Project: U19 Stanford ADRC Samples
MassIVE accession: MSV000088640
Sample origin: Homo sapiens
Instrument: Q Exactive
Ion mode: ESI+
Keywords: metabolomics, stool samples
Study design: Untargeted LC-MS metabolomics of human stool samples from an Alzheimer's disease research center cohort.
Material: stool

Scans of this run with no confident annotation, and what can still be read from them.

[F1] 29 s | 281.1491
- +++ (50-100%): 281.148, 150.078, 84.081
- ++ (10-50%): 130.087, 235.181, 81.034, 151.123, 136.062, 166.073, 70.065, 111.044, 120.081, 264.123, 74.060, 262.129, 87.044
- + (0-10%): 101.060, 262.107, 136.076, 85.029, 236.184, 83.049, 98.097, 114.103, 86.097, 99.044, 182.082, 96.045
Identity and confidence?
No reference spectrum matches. Formula: undetermined. Precursor loses NH3 to 264.123. Small ions: 166.073 C6H8N5O+, 151.123 C9H15N2+, 150.078 C6H8N5+, 136.076 C8H10NO+, 136.062 C5H6N5+, 130.087 C6H12NO2+, 120.081 C8H10N+, 114.103 C5H12N3+, 111.044 C6H7O2+, 101.060 C5H9O2+, 99.044 C5H7O2+, 98.097 C6H12N+, 96.045 C5H6NO+, 87.044 C4H7O2+, 86.097 C5H12N+, 85.029 C4H5O2+, 84.081 C5H10N+, 83.049 C5H7O+, 81.034 C5H5O+, 74.060 C3H8NO+, 70.065 C4H8N+.

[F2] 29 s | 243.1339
- +++ (50-100%): 243.134 [C11H19N2O4+ (precursor)], 127.050 [C5H7N2O2+]
- ++ (10-50%): 225.123 [C11H17N2O3+], 197.129 [C10H17N2O2+], 198.077 [C9H12NO4+], 152.071 [C8H10NO2+], 189.103 [C11H13N2O+], 207.113 [C11H15N2O2+], 84.081 [C5H10N+], 114.092 [C6H12NO+], 81.034 [C5H5O+], 70.065 [C4H8N+], 179.118 [C10H15N2O+], 121.065 [C8H9O+], 100.076 [C5H10NO+], 226.071, 180.066 [C9H10NO3+], 198.124, 165.055 [C9H9O3+], 117.055 [C5H9O3+], 226.108 [C11H16NO4+]
- + (0-10%): 99.044 [C5H7O2+], 130.050 [C5H8NO3+], 141.066 [C6H9N2O2+], 142.086 [C7H12NO2+], 124.076 [C7H10NO+], 150.092 [C9H12NO+], 227.091
Identity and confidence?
C11H19N2O4+; most likely C11H18N2O4 as [M+H]+. No structure assigned. This scan alone may not settle the call. Estimated probability 0.80.

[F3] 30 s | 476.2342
- +++ (50-100%): 143.071 [C7H11O3+]
- ++ (10-50%): 101.060 [C5H9O2+], 85.029 [C4H5O2+], 185.081 [C9H13O4+], 161.081 [C7H13O4+], 97.029 [C5H5O2+]
- + (0-10%): 87.044 [C4H7O2+], 144.074, 129.103, 113.060 [C6H9O2+], 72.081, 84.081, 155.070 [C8H11O3+], 243.123 [C12H19O5+], 167.070 [C9H11O3+], 59.050 [C3H7O+], 261.134 [C12H21O6+], 116.071, 103.039, 139.076, 215.140, 70.065, 127.076, 81.034, 111.044, 127.039, 57.034, 203.092
What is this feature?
C18H38NO13+; most likely C18H34O13 as [M+NH4]+. No structure assigned. Estimated probability 0.81.

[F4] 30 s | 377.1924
- +++ (50-100%): 293.150 [C15H21N2O4+], 341.171 [C16H25N2O6+], 86.097 [C5H12N+], 134.045 [C4H8NO4+], 216.123 [C10H18NO4+], 215.139 [C10H19N2O3+], 197.129 [C10H17N2O2+], 185.104
- ++ (10-50%): 295.166 [C15H23N2O4+], 84.081 [C5H10N+], 360.144, 150.092 [C9H12NO+], 70.065 [C4H8N+], 72.081 [C4H10N+], 116.071 [C5H10NO2+], 120.081 [C8H10N+], 84.045 [C4H6NO+], 102.055 [C4H8NO2+], 166.086 [C9H12NO2+], 118.086 [C5H12NO2+], 213.099, 359.180, 234.134 [C10H20NO5+], 198.113 [C10H16NO3+], 130.087 [C6H12NO2+], 88.039 [C3H6NO2+], 129.066 [C5H9N2O2+], 198.133
Annotation?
Tentative composition C16H29N2O8+. Estimated probability 0.74.

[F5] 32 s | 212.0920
- +++ (50-100%): 212.092 [C10H14NO4+ (precursor)], 126.055 [C6H8NO2+], 87.044 [C4H7O2+]
- ++ (10-50%): 185.104
- + (0-10%): 127.059, 170.080, 122.060 [C7H8NO+], 195.113, 166.086, 194.082, 88.048, 149.060, 196.097, 167.071
Identity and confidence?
Tentative composition C10H14NO4+. Estimated probability 0.78.

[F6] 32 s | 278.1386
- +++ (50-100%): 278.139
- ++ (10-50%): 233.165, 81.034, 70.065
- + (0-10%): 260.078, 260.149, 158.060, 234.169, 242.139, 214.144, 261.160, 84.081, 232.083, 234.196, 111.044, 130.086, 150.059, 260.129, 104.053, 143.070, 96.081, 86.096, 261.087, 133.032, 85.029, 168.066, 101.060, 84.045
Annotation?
Ion formula C15H20NO4+; adduct and structure open. This scan alone may not settle the call.

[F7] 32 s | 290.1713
- +++ (50-100%): 187.144 [C9H19N2O2+], 143.118 [C7H15N2O+], 70.065 [C4H8N+], 86.097 [C5H12N+], 173.129 [C8H17N2O2+], 121.076 [C7H9N2+]
- ++ (10-50%): 84.081 [C5H10N+], 111.044 [C6H7O2+], 195.113 [C10H15N2O2+], 116.071 [C5H10NO2+], 72.081 [C4H10N+], 81.034 [C5H5O+], 74.060 [C3H8NO+], 245.059, 142.032, 246.160, 127.039 [C6H7O3+], 100.076 [C5H10NO+], 112.087 [C5H10N3+], 215.139 [C10H19N2O3+], 101.071 [C4H9N2O+], 120.066 [C4H10NO3+], 171.113 [C8H15N2O2+], 122.084 [C7H10N2+•], 130.087 [C6H12NO2+], 69.034 [C4H5O+], 75.055 [C2H7N2O+], 170.027
Best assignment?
Tentative composition C12H24N3O5+. Estimated probability 0.59.

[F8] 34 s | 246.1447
- +++ (50-100%): 212.092, 166.086 [C9H12NO2+], 72.081 [C4H10N+], 86.097 [C5H12N+], 229.118 [C10H17N2O4+], 141.103 [C7H13N2O+], 246.149, 187.108 [C8H15N2O3+], 87.055 [C3H7N2O+], 183.113 [C9H15N2O2+], 200.129
- ++ (10-50%): 200.140 [C9H18N3O2+], 229.155, 114.066 [C4H8N3O+], 132.102 [C6H14NO2+], 142.032, 143.118 [C7H15N2O+], 84.045 [C4H6NO+], 116.071 [C5H10NO2+], 118.086 [C5H12NO2+], 84.081 [C5H10N+], 70.065 [C4H8N+], 69.070 [C5H9+], 112.112 [C7H14N+], 98.024 [C4H4NO2+], 158.081 [C7H12NO3+], 155.118 [C8H15N2O+], 124.040 [C6H6NO2+]
What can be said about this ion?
C10H20N3O4+; most likely C10H19N3O4 as [M+H]+. No structure assigned. Estimated probability 0.98.

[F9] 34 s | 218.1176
- +++ (50-100%): 218.118 [C13H16NO2+ (precursor)]
- ++ (10-50%): 60.045 [C2H6NO+], 132.102, 86.097 [C5H12N+], 173.129, 72.081 [C4H10N+], 111.044 [C6H7O2+], 202.087 [C12H12NO2+]
- + (0-10%): 74.060 [C3H8NO+], 174.092 [C11H12NO+], 172.133, 189.079 [C11H11NO2+•], 201.124, 83.049 [C5H7O+], 87.055, 200.129, 132.081 [C9H10N+], 202.017, 110.060 [C6H8NO+], 125.060 [C7H9O2+], 172.097, 118.086 [C5H12NO2+], 176.118, 84.081 [C5H10N+], 108.044 [C6H6NO+], 146.097 [C10H12N+], 128.107, 73.084
Best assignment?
Tentative composition C13H16NO2+. Estimated probability 0.76.

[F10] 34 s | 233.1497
- +++ (50-100%): 74.060 [C3H8NO+]
- ++ (10-50%): 132.102 [C6H14NO2+], 187.144 [C9H19N2O2+], 86.097 [C5H12N+], 233.149 [C10H21N2O4+ (precursor)]
- + (0-10%): 56.050 [C3H6N+], 215.139 [C10H19N2O3+], 101.071 [C4H9N2O+], 58.066 [C3H8N+], 75.064, 143.118, 84.045, 133.105, 142.123, 169.134, 188.148
What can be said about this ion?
C10H21N2O4+; most likely C10H20N2O4 as [M+H]+. No structure assigned. Estimated probability 0.99.
Candidates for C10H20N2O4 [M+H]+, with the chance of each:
- Threonylleucine, CC(C)CC(NC(=O)C(N)C(C)O)C(=O)O, p=30%
- Thr-Ile, CCC(C)C(NC(=O)C(N)C(C)O)C(=O)O, p=10%
- none of these, p=60%

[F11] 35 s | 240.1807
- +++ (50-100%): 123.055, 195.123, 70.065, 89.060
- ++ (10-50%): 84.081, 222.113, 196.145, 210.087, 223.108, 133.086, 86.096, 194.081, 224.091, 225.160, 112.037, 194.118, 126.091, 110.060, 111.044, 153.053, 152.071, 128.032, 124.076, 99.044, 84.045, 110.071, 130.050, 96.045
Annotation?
Ion formula C10H26NO5+; adduct and structure open. This scan alone may not settle the call.

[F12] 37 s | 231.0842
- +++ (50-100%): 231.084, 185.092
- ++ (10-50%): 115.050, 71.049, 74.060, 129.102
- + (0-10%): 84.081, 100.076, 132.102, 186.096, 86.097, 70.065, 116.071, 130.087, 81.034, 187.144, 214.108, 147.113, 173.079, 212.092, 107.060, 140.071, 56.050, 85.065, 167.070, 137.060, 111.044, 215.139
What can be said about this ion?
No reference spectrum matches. Formula: undetermined. Small ions: 115.050 C4H7N2O2+, 100.076 C5H10NO+, 84.081 C5H10N+, 81.034 C5H5O+, 74.060 C3H8NO+, 71.049 C4H7O+, 70.065 C4H8N+.

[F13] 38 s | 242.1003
- +++ (50-100%): 242.100 [C9H17NNaO5+ (precursor)]
- ++ (10-50%): 197.129, 86.097 [C5H12N+], 84.045 [C4H6NO+], 100.112 [C6H14N+], 132.102 [C6H14NO2+], 129.066, 225.160, 224.091, 196.145
- + (0-10%): 112.037 [C3H7NNaO2+], 70.065 [C4H8N+], 140.144, 84.081 [C5H10N+], 210.088, 196.097, 111.044 [C6H7O2+], 153.052 [C6H10NaO3+], 225.123, 83.061, 112.076 [C6H10NO+], 197.165, 98.060 [C5H8NO+], 126.055 [C6H8NO2+], 81.034 [C5H5O+], 99.044 [C5H7O2+], 69.070 [C5H9+], 127.050
What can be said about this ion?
Ion formula C9H17NNaO5+; adduct and structure open. Estimated probability 1.00.

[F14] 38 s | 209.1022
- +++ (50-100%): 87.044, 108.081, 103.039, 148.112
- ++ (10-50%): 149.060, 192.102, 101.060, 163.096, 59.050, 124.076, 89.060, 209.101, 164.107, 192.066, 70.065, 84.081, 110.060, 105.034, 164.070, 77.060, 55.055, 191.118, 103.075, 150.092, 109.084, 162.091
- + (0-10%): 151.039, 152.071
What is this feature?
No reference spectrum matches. Formula: undetermined. Precursor loses CH2O2 to 163.096, C5H8O4 to 77.060. Small ions: 152.071 C8H10NO2+, 124.076 C7H10NO+, 110.060 C6H8NO+, 108.081 C7H10N+, 103.075 C5H11O2+, 103.039 C4H7O3+, 101.060 C5H9O2+, 89.060 C4H9O2+, 87.044 C4H7O2+, 84.081 C5H10N+, 77.060 C3H9O2+, 70.065 C4H8N+, 59.050 C3H7O+, 55.055 C4H7+.

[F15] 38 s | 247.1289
- +++ (50-100%): 116.071 [C5H10NO2+], 86.097 [C5H12N+], 201.124 [C9H17N2O3+], 132.102 [C6H14NO2+], 104.053
- ++ (10-50%): 88.039 [C3H6NO2+], 141.102 [C7H13N2O+], 56.050 [C3H6N+], 166.086 [C9H12NO2+], 212.092 [C10H14NO4+], 247.129 [C10H19N2O5+ (precursor)], 187.108 [C8H15N2O3+], 70.065 [C4H8N+], 229.118 [C10H17N2O4+], 183.113 [C9H15N2O2+], 156.102 [C8H14NO2+], 69.070 [C5H9+]
- + (0-10%): 199.108 [C9H15N2O3+], 72.081 [C4H10N+], 124.040 [C6H6NO2+], 98.024 [C4H4NO2+], 110.024 [C5H4NO2+], 202.127, 229.155, 114.066, 61.011, 184.097 [C9H14NO3+], 117.074
Annotation?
[M+H]+ of C10H18N2O5; a weak lead is Asp-Ile, CCC(C)C(NC(=O)C(N)CC(=O)O)C(=O)O or something close to it. Class: Carboxylic acids and derivatives. Estimated probability 0.63.
Candidates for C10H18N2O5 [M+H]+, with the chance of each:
- Asp-Ile, CCC(C)C(NC(=O)C(N)CC(=O)O)C(=O)O, p=63%
- aspartylleucine, CC(C)CC(NC(=O)C(N)CC(=O)O)C(=O)O, p=11%
- none of these, p=26%
